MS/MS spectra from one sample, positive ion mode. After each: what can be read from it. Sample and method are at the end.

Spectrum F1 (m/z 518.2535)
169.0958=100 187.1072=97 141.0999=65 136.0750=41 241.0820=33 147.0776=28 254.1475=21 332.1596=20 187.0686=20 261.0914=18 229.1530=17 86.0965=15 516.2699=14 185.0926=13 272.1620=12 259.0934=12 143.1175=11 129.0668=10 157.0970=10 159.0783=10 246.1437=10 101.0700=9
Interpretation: Small ions: 157.0970 C7H13N2O2+, 143.1175 C7H15N2O+, 136.0750 C8H10NO+, 101.0700 C4H9N2O+, 86.0965 C5H12N+. Commonly read as 136.0750 (tyrosine immonium), 86.0965 (leucine or isoleucine immonium), though other structures fit. No formula scored well. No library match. tR 2.5 min.

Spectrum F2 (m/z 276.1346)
188.0709=100[C11H10NO2+] 146.0591=66[C9H8NO+] 159.0906=20[C10H11N2+] 120.0809=20[C8H10N+] 144.0779=9 229.0105=9 147.1106=8 129.1020=8[C6H13N2O+] 84.0805=8[C5H10N+] 130.0856=6[C6H12NO2+] 205.0947=6 132.0798=6[C9H10N+] 130.0694=6 118.0652=6[C8H8N+] 204.1359=5
Interpretation: Tentatively Alanyl-tryptophan, CC(N)C(=O)NC(Cc1c[nH]c2ccccc12)C(=O)O or a related isomer (C14H17N3O3, [M+H]+). Likely class: Carboxylic acids and derivatives. Confidence 0.69. tR 2.5 min.
Chance of each structure for C14H17N3O3 [M+H]+: Alanyl-tryptophan, CC(N)C(=O)NC(Cc1c[nH]c2ccccc12)C(=O)O 69%; something else 31%

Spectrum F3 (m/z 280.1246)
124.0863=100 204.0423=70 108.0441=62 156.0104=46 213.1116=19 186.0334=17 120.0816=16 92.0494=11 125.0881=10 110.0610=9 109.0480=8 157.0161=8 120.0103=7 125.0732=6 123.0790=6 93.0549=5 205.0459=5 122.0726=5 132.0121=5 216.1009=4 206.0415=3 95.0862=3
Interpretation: Small ions: 124.0863 C6H10N3+, 108.0441 C6H6NO+. No formula scored well. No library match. tR 2.7 min.

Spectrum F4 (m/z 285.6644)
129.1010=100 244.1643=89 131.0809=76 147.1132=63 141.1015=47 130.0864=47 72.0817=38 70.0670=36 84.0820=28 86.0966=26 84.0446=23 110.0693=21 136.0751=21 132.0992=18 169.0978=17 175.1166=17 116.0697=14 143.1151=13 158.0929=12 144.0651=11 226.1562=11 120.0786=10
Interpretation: Small ions: 84.0446 C4H6NO+. Commonly read as 84.0446 (glutamate or glutamine fragment), though other structures fit. No formula scored well. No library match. tR 2.8 min.

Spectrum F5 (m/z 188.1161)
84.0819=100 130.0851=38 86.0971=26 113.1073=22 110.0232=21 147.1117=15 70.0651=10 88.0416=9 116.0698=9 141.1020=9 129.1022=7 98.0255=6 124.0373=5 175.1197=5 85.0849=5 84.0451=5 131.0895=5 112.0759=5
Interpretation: Small ions: 147.1117 C6H15N2O2+, 141.1020 C7H13N2O+, 129.1022 C6H13N2O+, 116.0698 C5H10NO2+, 113.1073 C6H13N2+, 70.0651 C4H8N+. No formula scored well. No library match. tR 2.9 min.

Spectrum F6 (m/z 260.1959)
130.0864=100[C6H12NO2+] 84.0814=87[C5H10N+] 129.1020=50[C6H13N2O+] 147.1129=48[C6H15N2O2+] 86.0967=36[C5H12N+] 175.1196=32 158.0921=28[C6H12N3O2+] 84.0442=24[C4H6NO+] 113.0713=24[C5H9N2O+] 116.0698=23[C5H10NO2+] 120.0815=14 110.0732=12 70.0659=10 136.0739=9 258.1464=9 124.0386=9[C6H6NO2+] 129.0656=8[C5H9N2O2+] 152.0343=8 87.0999=7 102.0562=7 130.0486=7[C5H8NO3+] 159.0768=6[C6H11N2O3+]
Interpretation: Ion formula probably C12H26N3O3+. Possibly formed in the source. Confidence 0.55. tR 2.9 min.

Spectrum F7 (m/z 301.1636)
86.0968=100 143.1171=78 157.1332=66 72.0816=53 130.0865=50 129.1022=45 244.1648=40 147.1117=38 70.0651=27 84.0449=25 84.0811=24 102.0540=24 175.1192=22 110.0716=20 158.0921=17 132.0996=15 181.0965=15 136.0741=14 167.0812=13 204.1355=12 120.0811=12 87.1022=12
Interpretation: Small ions: 167.0812 C8H11N2O2+, 157.1332 C8H17N2O+, 147.1117 C6H15N2O2+, 130.0865 C6H12NO2+, 129.1022 C6H13N2O+, 120.0811 C8H10N+, 102.0540 C4H8NO2+, 86.0968 C5H12N+, 84.0811 C5H10N+, 70.0651 C4H8N+. Commonly read as 86.0968 (leucine or isoleucine immonium), 84.0811 (lysine or pipecolate immonium), 70.0651 (proline immonium), though other structures fit. No formula scored well. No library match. tR 2.9 min.

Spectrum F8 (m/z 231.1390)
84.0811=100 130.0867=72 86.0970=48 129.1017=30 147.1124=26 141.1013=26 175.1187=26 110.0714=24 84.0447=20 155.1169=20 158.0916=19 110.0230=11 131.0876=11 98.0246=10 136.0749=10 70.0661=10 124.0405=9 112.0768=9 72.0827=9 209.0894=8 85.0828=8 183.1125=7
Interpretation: Small ions: 84.0811 C5H10N+. Commonly read as 84.0811 (lysine or pipecolate immonium), though other structures fit. No formula scored well. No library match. tR 3.0 min.

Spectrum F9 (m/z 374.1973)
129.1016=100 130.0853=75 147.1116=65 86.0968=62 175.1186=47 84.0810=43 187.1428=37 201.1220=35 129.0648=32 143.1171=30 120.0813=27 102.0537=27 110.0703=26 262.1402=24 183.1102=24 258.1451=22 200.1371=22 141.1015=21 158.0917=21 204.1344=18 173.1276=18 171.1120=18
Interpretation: Small ions: 158.0917 C6H12N3O2+, 147.1116 C6H15N2O2+, 129.0648 C5H9N2O2+, 110.0703 C5H8N3+, 86.0968 C5H12N+, 84.0810 C5H10N+. Commonly read as 110.0703 (histidine immonium), 86.0968 (leucine or isoleucine immonium), 84.0810 (lysine or pipecolate immonium), though other structures fit. No formula scored well. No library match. tR 3.0 min.

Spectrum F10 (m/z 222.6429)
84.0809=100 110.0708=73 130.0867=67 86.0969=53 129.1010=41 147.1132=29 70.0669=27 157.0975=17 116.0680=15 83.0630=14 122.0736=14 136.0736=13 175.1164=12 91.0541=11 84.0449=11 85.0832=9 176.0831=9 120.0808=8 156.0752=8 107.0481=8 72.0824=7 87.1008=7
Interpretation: No formula scored well. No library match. tR 3.0 min.

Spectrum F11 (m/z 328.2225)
215.1381=100[C10H19N2O3+] 229.1539=55[C11H21N2O3+] 70.0662=43 110.0716=35[C5H8N3+] 86.0966=31[C5H12N+] 136.0751=28[C8H10NO+] 147.1112=16 130.0855=15[C6H12NO2+] 129.1025=13[C6H13N2O+] 120.0808=10[C8H10N+] 169.1318=9 84.0806=9[C5H10N+] 244.1640=8[C11H22N3O3+] 216.1402=8 173.1275=7[C8H17N2O2+] 175.1165=7 72.0815=6 102.0538=6[C4H8NO2+] 143.1164=5 91.0544=5[C7H7+] 84.0448=5[C4H6NO+] 127.0872=5[C6H11N2O+]
Interpretation: Tentatively CCC(C)C(NC(=O)C1CCCN1C(=O)C(N)C(C)C)C(=O)O or a related isomer (C16H29N3O4, [M+H]+). Confidence 0.52. tR 3.0 min.
Chance of each structure for C16H29N3O4 [M+H]+: CCC(C)C(NC(=O)C1CCCN1C(=O)C(N)C(C)C)C(=O)O 32%; Diprotin B, CC(C)CC(NC(=O)C1CCCN1C(=O)C(N)C(C)C)C(=O)O 21%; Ile-Pro-Val, CCC(C)C(N)C(=O)N1CCCC1C(=O)NC(C(=O)O)C(C)C 4%; something else 43%

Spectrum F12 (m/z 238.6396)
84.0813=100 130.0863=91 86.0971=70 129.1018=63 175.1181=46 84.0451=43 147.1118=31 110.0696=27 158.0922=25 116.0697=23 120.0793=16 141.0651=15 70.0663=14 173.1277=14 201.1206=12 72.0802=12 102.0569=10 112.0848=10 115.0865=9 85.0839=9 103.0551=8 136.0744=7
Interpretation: No formula scored well. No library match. tR 3.0 min.

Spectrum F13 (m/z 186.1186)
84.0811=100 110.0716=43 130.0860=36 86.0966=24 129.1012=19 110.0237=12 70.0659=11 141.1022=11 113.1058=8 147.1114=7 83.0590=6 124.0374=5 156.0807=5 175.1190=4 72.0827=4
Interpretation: No formula scored well. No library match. tR 3.1 min.

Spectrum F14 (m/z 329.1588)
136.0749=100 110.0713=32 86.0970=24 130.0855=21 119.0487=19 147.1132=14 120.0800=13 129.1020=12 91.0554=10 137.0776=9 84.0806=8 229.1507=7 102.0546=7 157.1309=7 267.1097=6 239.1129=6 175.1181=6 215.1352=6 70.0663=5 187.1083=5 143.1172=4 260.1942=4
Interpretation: Small ions: 129.1020 C6H13N2O+, 120.0800 C8H10N+, 102.0546 C4H8NO2+, 84.0806 C5H10N+. No formula scored well. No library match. tR 3.1 min.

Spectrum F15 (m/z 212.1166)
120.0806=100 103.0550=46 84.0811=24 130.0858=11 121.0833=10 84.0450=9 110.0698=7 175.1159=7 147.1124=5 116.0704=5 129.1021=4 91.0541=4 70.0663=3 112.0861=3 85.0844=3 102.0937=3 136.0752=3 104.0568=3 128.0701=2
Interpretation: Small ions: 147.1124 C6H15N2O2+, 120.0806 C8H10N+, 84.0811 C5H10N+. Commonly read as 120.0806 (phenylalanine immonium), 84.0811 (lysine or pipecolate immonium), though other structures fit. No formula scored well. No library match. tR 3.1 min.

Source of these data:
Source: Mus musculus
Instrument: impact
Preparation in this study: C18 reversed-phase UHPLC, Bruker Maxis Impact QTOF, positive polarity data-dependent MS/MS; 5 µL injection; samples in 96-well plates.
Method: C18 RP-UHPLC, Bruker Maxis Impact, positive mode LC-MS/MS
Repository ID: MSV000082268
